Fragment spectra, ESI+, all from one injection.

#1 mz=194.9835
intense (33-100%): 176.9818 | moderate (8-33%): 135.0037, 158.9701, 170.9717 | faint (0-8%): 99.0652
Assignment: Likely inorganic or metal-containing ion. RT 2.2 min.

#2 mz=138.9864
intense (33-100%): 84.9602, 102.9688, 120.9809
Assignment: Likely inorganic or metal-containing ion. A better scan would help confirm this. RT 2.7 min.

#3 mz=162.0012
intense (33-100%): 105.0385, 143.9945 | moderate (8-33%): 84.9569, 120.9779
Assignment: Likely inorganic or metal-containing ion. A better scan would help confirm this. RT 2.1 min.

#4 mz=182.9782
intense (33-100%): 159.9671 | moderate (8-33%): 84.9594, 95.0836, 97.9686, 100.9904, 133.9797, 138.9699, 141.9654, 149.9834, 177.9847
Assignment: Likely inorganic or metal-containing ion. A better scan would help confirm this. RT 1.8 min.

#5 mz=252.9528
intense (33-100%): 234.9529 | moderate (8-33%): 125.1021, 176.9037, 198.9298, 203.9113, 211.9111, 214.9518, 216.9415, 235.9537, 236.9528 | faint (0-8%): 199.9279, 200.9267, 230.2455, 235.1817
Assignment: Likely inorganic or metal-containing ion. RT 2.7 min.

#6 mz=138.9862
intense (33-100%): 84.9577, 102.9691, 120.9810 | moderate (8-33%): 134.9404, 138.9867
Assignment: Likely inorganic or metal-containing ion. A better scan would help confirm this. RT 2.1 min.

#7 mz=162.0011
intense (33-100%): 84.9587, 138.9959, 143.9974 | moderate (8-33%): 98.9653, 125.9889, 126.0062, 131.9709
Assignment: Likely inorganic or metal-containing ion. A better scan would help confirm this. RT 2.0 min.

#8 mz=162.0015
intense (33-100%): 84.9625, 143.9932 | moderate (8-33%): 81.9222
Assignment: Likely inorganic or metal-containing ion. A better scan would help confirm this. RT 2.1 min.

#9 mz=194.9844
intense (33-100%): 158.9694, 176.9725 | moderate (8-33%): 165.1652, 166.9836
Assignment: Likely inorganic or metal-containing ion. A better scan would help confirm this. RT 1.6 min.

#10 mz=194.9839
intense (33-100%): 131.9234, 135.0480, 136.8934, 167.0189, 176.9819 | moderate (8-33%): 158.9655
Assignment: Likely inorganic or metal-containing ion. A better scan would help confirm this. RT 1.8 min.

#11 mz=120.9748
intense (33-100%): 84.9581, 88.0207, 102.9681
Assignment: Likely inorganic or metal-containing ion. A better scan would help confirm this. RT 2.6 min.

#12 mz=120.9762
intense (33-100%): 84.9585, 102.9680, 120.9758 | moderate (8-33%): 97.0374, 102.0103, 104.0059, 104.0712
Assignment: Likely inorganic or metal-containing ion. RT 2.6 min.

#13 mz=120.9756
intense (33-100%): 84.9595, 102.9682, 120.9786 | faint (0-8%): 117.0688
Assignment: Likely inorganic or metal-containing ion. A better scan would help confirm this. RT 2.1 min.

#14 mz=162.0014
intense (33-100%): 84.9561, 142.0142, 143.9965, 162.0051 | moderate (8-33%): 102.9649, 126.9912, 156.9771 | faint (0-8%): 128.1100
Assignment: Likely inorganic or metal-containing ion. A better scan would help confirm this. RT 2.2 min.

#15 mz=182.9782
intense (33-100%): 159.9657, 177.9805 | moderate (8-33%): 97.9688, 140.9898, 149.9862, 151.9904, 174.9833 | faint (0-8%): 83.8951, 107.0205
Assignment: Likely inorganic or metal-containing ion. A better scan would help confirm this. RT 1.8 min.

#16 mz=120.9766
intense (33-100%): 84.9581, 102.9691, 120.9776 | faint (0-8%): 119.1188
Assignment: Likely inorganic or metal-containing ion. A better scan would help confirm this. RT 2.4 min.

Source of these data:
Instrument: maXis
Method: C18 reverse phase, ESI positive, maXis
Run type: pooled QC
Project: Shiseido skin samples
Keywords: skin, beauty products
